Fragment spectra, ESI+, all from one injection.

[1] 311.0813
92.0500 → 18 <C6H6N+ from *c1ccc(N)cc1> / 108.0447 → 35 <C6H6NO+> / 127.0503 → 4 / 141.0537 → 4 / 154.0616 → 11 <C6H8N3O2+ from *Nc1cc(OC)nc(OC)n1> / 155.0686 → 8 / 156.0115 → 38 <C6H6NO2S+ from *S(=O)(=O)c1ccc(N)cc1> / 156.0769 → 100 <C6H10N3O2+ from *Nc1cc(OC)nc(OC)n1> / 157.0794 → 7 / 173.0585 → 8 / 218.0231 → 9 <C6H8N3O4S+ from *S(=O)(=O)Nc1cc(OC)nc(OC)n1> / 230.0801 → 5 / 245.1034 → 12 <C12H13N4O2+> / 311.0813 → 20 <C12H15N4O4S+ precursor>
[M+H]+ of C12H14N4O4S, probably Sulfadimethoxine, COc1cc(NS(=O)(=O)c2ccc(N)cc2)nc(OC)n1. Likely class: Benzene and substituted derivatives. It comes off at 4.3 min.
Candidates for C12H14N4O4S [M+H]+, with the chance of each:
- Sulfadimethoxine, COc1cc(NS(=O)(=O)c2ccc(N)cc2)nc(OC)n1, p=0.79
- sulphamoprine, COc1cc(OC)nc(NS(=O)(=O)c2ccc(N)cc2)n1, p=0.09
- Sulfadoxine, COc1ncnc(NS(=O)(=O)c2ccc(N)cc2)c1OC, p=0.05
- other, p=0.07

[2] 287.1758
103.0546 → 16 <C8H7+> / 105.0707 → 7 <C8H9+> / 122.0963 → 62 <C8H12N+> / 123.0918 → 100 <C7H11N2+> / 124.0960 → 10 / 131.0472 → 7 / 137.1067 → 29 <C8H13N2+> / 138.1163 → 28 / 139.1218 → 30 / 151.1201 → 12 / 157.0931 → 9 / 168.0902 → 14 <C8H12N2O2+•> / 259.1414 → 9 / 287.1753 → 38 <C17H23N2O2+ precursor>
Ion C17H23N2O2+, likely [M+H]+ of C17H22N2O2; structure open. A better scan would help confirm this. It comes off at 4.4 min.
Candidates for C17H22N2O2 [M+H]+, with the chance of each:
- CCCCCC1NC(C(=O)O)Cc2c1[nH]c1ccccc21, p=0.35
- other, p=0.65

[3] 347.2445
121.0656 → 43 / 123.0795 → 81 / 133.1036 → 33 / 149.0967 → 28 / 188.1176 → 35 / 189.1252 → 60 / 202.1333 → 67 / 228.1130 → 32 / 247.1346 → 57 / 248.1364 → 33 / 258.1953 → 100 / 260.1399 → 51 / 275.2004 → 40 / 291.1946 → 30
Ion formula probably C18H35O6+. A better scan would help confirm this. It comes off at 4.5 min.

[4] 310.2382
138.1280 → 29 <C9H16N+> / 139.1335 → 4 / 145.0291 → 3 / 150.1263 → 5 / 156.0766 → 5 / 206.0841 → 5 / 263.0815 → 25 / 264.0880 → 4 / 264.1994 → 5 / 264.2336 → 8 <C17H30NO+> / 274.2160 → 5 <C18H28NO+> / 292.2275 → 100 <C18H30NO2+> / 293.2310 → 18 / 310.2378 → 65 <C18H32NO3+ precursor>
The ion is C18H32NO3+. A better scan would help confirm this. It comes off at 4.6 min.

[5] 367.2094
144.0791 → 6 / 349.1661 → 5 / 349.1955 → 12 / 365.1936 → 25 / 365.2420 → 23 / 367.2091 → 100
The ion is C18H32NaO6+. It comes off at 4.6 min.

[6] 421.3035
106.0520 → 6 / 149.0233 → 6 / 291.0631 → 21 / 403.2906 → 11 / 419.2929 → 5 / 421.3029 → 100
Ion formula probably C22H42N2NaO4+. This ion alone may not settle the call. It comes off at 4.8 min.

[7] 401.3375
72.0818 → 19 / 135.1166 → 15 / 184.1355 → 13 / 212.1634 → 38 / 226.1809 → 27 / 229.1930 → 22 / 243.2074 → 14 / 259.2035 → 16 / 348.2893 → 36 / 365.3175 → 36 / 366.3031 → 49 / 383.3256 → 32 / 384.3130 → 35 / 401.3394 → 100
Ion formula probably C22H45N2O4+. It comes off at 4.8 min.

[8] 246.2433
70.0651 → 4 / 88.0767 → 8 / 102.0903 → 3 / 106.0870 → 10 / 170.0945 → 2 / 202.2189 → 6 / 228.2323 → 24 <C14H30NO+> / 229.2389 → 2 / 244.2033 → 2 / 246.2430 → 100 <C14H32NO2+ precursor>
The ion is C14H32NO2+. A better scan would help confirm this. It comes off at 5.0 min.

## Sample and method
Source given for the study: food metagenome
Instrument: maXis
Setting: solid material, frozen
Material: Grain_mixture_only_brewing
Extract: ethanol-water (19:1)
Method: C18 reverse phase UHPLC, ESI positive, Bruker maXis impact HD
Food category: food_source_plant
Dataset: GFOP - Food - Beverage - Data set 1
Tags: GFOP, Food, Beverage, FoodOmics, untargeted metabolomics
